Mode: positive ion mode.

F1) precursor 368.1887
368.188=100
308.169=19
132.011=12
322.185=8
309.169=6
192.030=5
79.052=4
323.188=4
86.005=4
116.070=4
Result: The ion is C19H30NO4S+. A better scan would help confirm this. tR 185 s.

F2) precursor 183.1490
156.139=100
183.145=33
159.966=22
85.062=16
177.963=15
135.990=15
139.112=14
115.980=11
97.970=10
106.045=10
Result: The ion is C10H19N2O+. A better scan would help confirm this. tR 185 s.

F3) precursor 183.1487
156.137=100 [C9H18NO+ loss of HCN]
183.148=38 [C10H19N2O+ (precursor)]
131.973=15
157.142=14
132.978=12
114.087=11
122.017=10
97.967=10
81.075=9
108.080=9 [C7H10N+ loss of C3H9NO]
Result: C10H19N2O+; most likely C10H18N2O as [M+H]+. No structure assigned. A better scan would help confirm this. tR 186 s.

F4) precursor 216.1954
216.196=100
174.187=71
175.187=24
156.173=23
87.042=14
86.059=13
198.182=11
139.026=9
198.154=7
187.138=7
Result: The ion is C12H26NO2+. A better scan would help confirm this. tR 186 s.

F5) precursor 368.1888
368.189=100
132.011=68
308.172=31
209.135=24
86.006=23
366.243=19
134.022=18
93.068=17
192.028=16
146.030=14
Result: Best ion formula, uncertain: C19H30NO4S+. tR 187 s.

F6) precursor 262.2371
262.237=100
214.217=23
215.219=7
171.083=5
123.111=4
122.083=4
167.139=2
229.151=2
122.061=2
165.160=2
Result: Best ion formula, uncertain: C14H32NO3+. A better scan would help confirm this. tR 188 s.

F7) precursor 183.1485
156.137=100 [C9H18NO+ loss of HCN]
183.146=31 [C10H19N2O+ (precursor)]
159.970=21
97.973=21
116.974=17
155.091=16
141.963=11
113.967=11
100.074=8
117.979=6
Result: C10H19N2O+; most likely C10H18N2O as [M+H]+. No structure assigned. A better scan would help confirm this. tR 188 s.

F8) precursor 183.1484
156.138=100 [C9H18NO+ loss of HCN]
183.149=31 [C10H19N2O+ (precursor)]
159.966=17
97.971=15
113.957=14
137.098=14
148.979=14
177.976=13
109.098=12
164.077=10
Result: C10H19N2O+; most likely C10H18N2O as [M+H]+. No structure assigned. A better scan would help confirm this. tR 189 s.

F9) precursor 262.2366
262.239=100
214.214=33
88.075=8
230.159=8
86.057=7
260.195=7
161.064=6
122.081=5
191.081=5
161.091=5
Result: Small ions: 122.081 C4H12NO3+, 88.075 C4H10NO+. No formula scored well. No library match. tR 189 s.

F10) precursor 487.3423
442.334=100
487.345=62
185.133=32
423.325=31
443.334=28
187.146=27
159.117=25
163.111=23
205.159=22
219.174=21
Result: Neutral losses: CH2O2 + H2O to 423.325. No formula scored well. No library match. tR 189 s.

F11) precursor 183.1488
156.138=100 [C9H18NO+ loss of HCN]
183.147=36 [C10H19N2O+ (precursor)]
159.966=10
133.952=8
123.040=8
117.977=7
97.972=7
85.064=6 [C5H9O+ loss of C5H10N2]
160.105=6
141.958=5
Result: C10H19N2O+; most likely C10H18N2O as [M+H]+. No structure assigned. A better scan would help confirm this. tR 189 s.

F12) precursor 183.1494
156.137=100 [C9H18NO+ loss of HCN]
183.148=30 [C10H19N2O+ (precursor)]
159.971=22
95.086=17
100.074=10
111.081=10 [C7H11O+ loss of C3H8N2]
150.052=10
161.966=10
113.961=8
157.131=8
Result: C10H19N2O+; most likely C10H18N2O as [M+H]+. No structure assigned. A better scan would help confirm this. tR 190 s.

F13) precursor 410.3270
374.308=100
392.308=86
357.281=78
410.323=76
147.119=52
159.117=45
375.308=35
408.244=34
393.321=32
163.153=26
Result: Best ion formula, uncertain: C24H44NO4+. Much of the strong signal is not assigned to this ion. tR 191 s.

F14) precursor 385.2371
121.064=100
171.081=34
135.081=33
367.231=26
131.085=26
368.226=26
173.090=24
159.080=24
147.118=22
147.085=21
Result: C24H33O4+; most likely C24H32O4 as [M+H]+. No structure assigned. tR 191 s.

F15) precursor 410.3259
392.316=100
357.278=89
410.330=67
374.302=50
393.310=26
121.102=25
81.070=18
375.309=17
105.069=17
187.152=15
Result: Small ions: 105.069 C8H9+. No formula scored well. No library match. tR 192 s.

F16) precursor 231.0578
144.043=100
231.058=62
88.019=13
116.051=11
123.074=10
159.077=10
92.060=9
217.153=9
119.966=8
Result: Best ion formula, uncertain: C12H11N2OS+. The call may need more than this one scan. Much of the strong signal is not assigned to this ion. tR 193 s.

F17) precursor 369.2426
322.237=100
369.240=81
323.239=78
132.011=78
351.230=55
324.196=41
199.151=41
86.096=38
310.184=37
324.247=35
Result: Neutral losses: H2O to 351.230. Small ions: 86.096 C5H12N+. Possible markers: 86.096 (leucine or isoleucine immonium). No formula scored well. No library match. tR 196 s.

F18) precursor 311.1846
209.116=100 [C12H17O3+]
237.111=93 [C13H17O4+ loss of C4H10O]
255.120=60
311.183=29 [C17H27O5+ (precursor)]
153.056=24
238.114=21
293.173=20 [C17H25O4+ loss of H2O]
111.043=13
135.046=12
191.107=11 [C12H15O2+]
Result: Best ion formula, uncertain: C17H27O5+. tR 196 s.

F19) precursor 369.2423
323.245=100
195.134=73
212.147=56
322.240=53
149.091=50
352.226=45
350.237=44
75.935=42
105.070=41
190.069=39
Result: Small ions: 149.091 C5H13N2O3+, 105.070 C8H9+. No formula scored well. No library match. tR 197 s.

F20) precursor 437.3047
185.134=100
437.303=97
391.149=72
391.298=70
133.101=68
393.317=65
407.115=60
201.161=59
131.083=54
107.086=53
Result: The ion is C29H41O3+. tR 200 s.

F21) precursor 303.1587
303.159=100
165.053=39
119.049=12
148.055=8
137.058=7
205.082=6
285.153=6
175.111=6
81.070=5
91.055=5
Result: The ion is C18H23O4+. tR 202 s.

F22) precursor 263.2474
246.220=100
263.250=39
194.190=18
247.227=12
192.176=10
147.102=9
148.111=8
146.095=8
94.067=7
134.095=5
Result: Neutral losses: NH3 to 246.220. Tentative formulas, best first: C17H31N2+, score 0.83. Top candidate: [M+H]+ of C17H30N2. Under C17H31N2+: fragments: 246.220 C17H28N+, 194.190 C13H24N+, 148.111 C10H14N+. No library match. tR 202 s.

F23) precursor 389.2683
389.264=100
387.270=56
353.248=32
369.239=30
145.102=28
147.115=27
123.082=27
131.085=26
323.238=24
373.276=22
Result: Small ions: 131.085 C10H11+. No formula scored well. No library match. tR 202 s.

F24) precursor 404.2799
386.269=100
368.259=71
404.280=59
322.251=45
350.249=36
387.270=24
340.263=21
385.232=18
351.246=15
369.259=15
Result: Neutral losses: H2O to 386.269, 2 H2O to 368.259, 3 H2O to 350.249, CH2O2 + H2O to 340.263. Tentative formulas, best first: C24H38NO4+, score 0.94. Top candidate: [M+H]+ of C24H37NO4. Under C24H38NO4+: fragment formulas: 386.269 C24H36NO3+, 368.259 C24H34NO2+, 340.263 C23H34NO+, 322.251 C23H32N+. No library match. tR 203 s.

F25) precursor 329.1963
149.131=100 [C11H17+]
93.069=77 [C7H9+]
79.054=61 [C6H7+]
107.085=57 [C8H11+]
98.984=48
174.993=30
121.101=25 [C9H13+]
95.086=25 [C7H11+]
105.070=15 [C8H9+]
150.136=15
Result: C17H29O6+; most likely C17H28O6 as [M+H]+. No structure assigned. A better scan would help confirm this. tR 204 s.

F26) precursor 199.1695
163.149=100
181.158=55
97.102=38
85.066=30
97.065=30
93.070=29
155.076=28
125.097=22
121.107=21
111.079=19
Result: The ion is C12H23O2+. tR 204 s.

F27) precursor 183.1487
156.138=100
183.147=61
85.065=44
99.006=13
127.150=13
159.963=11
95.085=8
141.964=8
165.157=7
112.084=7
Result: Neutral losses: HCN to 156.138. Small ions: 156.138 C9H18NO+, 95.085 C7H11+, 85.065 C5H9O+. Tentative formulas, best first: C10H19N2O+, score 0.41. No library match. tR 205 s.

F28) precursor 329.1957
149.132=100 [C11H17+]
107.084=67 [C8H11+]
93.070=23 [C7H9+]
119.061=20
327.259=19
81.070=19 [C6H9+]
95.085=17 [C7H11+]
121.100=17 [C9H13+]
309.241=17
79.053=16 [C6H7+]
Result: C17H29O6+; most likely C17H28O6 as [M+H]+. No structure assigned. tR 206 s.

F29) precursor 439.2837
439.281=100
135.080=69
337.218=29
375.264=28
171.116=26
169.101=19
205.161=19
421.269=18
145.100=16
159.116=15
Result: The ion is C28H39O4+. tR 206 s.

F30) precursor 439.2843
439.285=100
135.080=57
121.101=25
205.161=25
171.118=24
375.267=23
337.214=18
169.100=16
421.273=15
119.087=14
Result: Neutral losses: H2O to 421.273, CH2O2 + H2O to 375.267. Small ions: 169.100 C13H13+, 121.101 C9H13+. No formula scored well. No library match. tR 207 s.

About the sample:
Organism: Homo sapiens
MS platform: maXis
Study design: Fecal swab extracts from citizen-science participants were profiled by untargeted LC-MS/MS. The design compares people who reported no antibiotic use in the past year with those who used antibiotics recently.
Method: RP C18 LC-MS/MS positive, maXis qTOF
Extract: 90% ethanol
Material: feces (swab extract)
Data set: AMG 500 antibiotics 09222016
Tags: Fecal, American Gut, antibiotic
MassIVE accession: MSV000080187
